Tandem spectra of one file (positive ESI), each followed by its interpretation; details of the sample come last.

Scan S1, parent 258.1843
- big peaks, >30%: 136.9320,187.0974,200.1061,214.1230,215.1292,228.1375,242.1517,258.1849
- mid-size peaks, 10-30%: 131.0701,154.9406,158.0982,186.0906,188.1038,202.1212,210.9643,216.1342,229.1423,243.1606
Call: Ion formula probably C17H24NO+. This scan alone may not settle the call. (p = 0.66). Eluted at 9.0 min.
Peak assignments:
  258.1849 = C17H24NO+ precursor
  243.1606 = C16H21NO+•
  228.1375 = C15H18NO+ (C2H6 lost)
  215.1292 = C14H17NO+•
  214.1230 = C14H16NO+ (C3H8 lost)
  202.1212 = C13H16NO+ (C4H8 lost)
  200.1061 = C13H14NO+ (C4H10 lost)
  186.0906 = C12H12NO+ (C5H12 lost)

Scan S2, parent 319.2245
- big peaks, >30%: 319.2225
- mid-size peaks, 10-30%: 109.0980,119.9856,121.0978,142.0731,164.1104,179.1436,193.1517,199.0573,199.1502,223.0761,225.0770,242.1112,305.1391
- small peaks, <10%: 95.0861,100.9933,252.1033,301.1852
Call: The ion is C18H32NaO3+. Another ion of the same compound would help confirm this. Eluted at 9.5 min.

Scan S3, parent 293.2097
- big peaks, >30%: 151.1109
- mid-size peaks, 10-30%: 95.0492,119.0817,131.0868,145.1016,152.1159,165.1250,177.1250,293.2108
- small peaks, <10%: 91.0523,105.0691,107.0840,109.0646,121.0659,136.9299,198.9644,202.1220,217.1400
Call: Ion formula probably C18H29O3+. (p = 0.86). Eluted at 8.4 min.
Peak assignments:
  293.2108 = C18H29O3+ precursor
  151.1109 = C10H15O+ (C8H14O2 lost)
  145.1016 = C11H13+ (C7H16O3 lost)
  109.0646 = C7H9O+ (C11H20O2 lost)
  105.0691 = C8H9+ (C10H20O3 lost)
  95.0492 = C6H7O+ (C12H22O2 lost)

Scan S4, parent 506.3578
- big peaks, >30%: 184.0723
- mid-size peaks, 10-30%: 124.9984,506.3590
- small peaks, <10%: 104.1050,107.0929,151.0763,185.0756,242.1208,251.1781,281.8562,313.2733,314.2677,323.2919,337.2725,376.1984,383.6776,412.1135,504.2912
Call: Likely formula C26H52NO6P ([M+H]+, ion C26H53NO6P+). Likely class: Glycerophospholipids. (p = 0.90). Eluted at 9.3 min.
Peak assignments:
  506.3590 = C26H53NO6P+ precursor
  337.2725 = C21H37O3+ (C5H16NO3P lost)
  323.2919 = C21H39O2+ (C5H14NO4P lost)
  314.2677 = C18H36NO3+ (C8H17O3P lost)
  313.2733 = C19H37O3+ (C7H16NO3P lost)
  251.1781 = C19H23+
  184.0723 = C5H15NO4P+

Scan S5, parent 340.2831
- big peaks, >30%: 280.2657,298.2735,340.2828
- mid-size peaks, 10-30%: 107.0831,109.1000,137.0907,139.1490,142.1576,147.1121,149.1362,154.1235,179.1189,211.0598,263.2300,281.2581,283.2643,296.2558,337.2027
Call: Ion formula probably C20H38NO3+. Much of the strong signal is not assigned to this ion. Eluted at 9.9 min.

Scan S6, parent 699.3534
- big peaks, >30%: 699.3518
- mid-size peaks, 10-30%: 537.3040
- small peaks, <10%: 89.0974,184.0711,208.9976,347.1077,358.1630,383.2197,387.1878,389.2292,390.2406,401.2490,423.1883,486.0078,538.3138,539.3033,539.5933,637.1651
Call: Neutral losses: C6H10O5 to 537.3040. Eluted at 8.0 min.

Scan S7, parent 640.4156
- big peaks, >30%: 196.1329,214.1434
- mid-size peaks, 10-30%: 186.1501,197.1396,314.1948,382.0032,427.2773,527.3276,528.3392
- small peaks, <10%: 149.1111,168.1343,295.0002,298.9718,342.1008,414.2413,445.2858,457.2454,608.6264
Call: [M+H]+ of C33H57N3O9; best candidate, uncertain: Enniatin B, CC(C)C1OC(=O)C(C(C)C)N(C)C(=O)C(C(C)C)OC(=O)C(C(C)C)N(C)C(=O)C(C(C)C)OC(=O)C(C(C)C)N(C)C1=O. Likely class: Peptidomimetics. (p = 0.56). Eluted at 10.0 min.
Peak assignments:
  427.2773 = C22H39N2O6+
  414.2413 = C16H36N3O9+
  314.1948 = C16H28NO5+
  214.1434 = C11H20NO3+
  196.1329 = C11H18NO2+
Structure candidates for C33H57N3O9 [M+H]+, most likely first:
  Enniatin B, CC(C)C1OC(=O)C(C(C)C)N(C)C(=O)C(C(C)C)OC(=O)C(C(C)C)N(C)C(=O)C(C(C)C)OC(=O)C(C(C)C)N(C)C1=O 56%
  Verticilide B1, CCCCCC1OC(=O)C(C)N(C)C(=O)C(CCCCC)OC(=O)C(C)N(C)C(=O)C(CCCCC)OC(=O)C(C)N(C)C1=O 5%
  none of these 39%

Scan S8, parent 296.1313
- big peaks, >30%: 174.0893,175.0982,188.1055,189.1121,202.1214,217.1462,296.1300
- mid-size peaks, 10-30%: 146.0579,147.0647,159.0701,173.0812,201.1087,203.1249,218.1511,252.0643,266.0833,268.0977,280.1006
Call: Formula candidates: C15H22NO3S+ 0.15. Eluted at 8.3 min.

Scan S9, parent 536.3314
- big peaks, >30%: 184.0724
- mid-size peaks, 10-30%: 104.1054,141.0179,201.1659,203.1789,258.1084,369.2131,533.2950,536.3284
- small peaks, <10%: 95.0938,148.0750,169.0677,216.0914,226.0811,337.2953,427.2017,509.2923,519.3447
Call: Ion formula probably C26H51NO8P+. This scan alone may not settle the call. (p = 0.86). Eluted at 7.6 min.
Peak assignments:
  536.3284 = C26H51NO8P+ precursor
  258.1084 = C8H21NO6P+
  203.1789 = C15H23+
  184.0724 = C5H15NO4P+
  148.0750 = C9H10NO+
  141.0179 = C6H5O4+

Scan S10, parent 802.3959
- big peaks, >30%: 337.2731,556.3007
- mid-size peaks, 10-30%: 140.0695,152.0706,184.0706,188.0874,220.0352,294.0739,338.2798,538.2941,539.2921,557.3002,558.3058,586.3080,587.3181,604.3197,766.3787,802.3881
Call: Fragments with one fitting formula: 152.0706 C8H10NO2+. Eluted at 8.0 min.

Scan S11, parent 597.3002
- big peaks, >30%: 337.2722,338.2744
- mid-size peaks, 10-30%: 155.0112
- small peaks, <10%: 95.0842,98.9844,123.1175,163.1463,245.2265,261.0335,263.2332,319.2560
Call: Tentatively the lipid LPI 18:2 (C27H49O12P, [M+H]+). (p = 0.66). Eluted at 8.2 min.
Peak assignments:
  337.2722 = C21H37O3+
  245.2265 = C18H29+
  98.9844 = H4O4P+

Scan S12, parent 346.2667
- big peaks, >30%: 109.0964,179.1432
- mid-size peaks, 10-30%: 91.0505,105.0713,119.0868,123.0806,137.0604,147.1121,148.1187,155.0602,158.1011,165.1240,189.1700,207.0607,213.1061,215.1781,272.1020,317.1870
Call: Fragments with one fitting formula: 123.0806 C8H11O+. Eluted at 9.8 min.

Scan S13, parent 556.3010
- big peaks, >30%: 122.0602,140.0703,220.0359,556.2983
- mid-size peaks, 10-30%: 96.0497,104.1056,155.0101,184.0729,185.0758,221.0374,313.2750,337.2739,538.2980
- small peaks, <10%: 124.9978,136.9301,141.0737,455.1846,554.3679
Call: Fragments with one fitting formula: 122.0602 C7H8NO+. Eluted at 8.6 min.

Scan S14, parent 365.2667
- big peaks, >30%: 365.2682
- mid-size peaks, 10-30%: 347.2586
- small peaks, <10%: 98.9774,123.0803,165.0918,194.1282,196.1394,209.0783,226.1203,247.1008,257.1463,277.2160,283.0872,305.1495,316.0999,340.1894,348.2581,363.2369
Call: Ion formula probably C22H37O4+. This scan alone may not settle the call. Eluted at 9.1 min.

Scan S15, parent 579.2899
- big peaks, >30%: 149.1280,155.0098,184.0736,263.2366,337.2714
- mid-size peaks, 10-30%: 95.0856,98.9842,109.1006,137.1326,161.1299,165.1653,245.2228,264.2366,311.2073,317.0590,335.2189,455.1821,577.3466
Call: Fragments with one fitting formula: 149.1280 C6H17N2O2+, 137.1326 C10H17+, 109.1006 C8H13+, 95.0856 C7H11+. Eluted at 8.2 min.

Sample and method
Study organism: Mus musculus
MS platform: maXis
Preparation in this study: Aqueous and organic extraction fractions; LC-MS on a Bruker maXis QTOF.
This injection: material: chow diet; extract: aqueous
Title: Mouse dataset
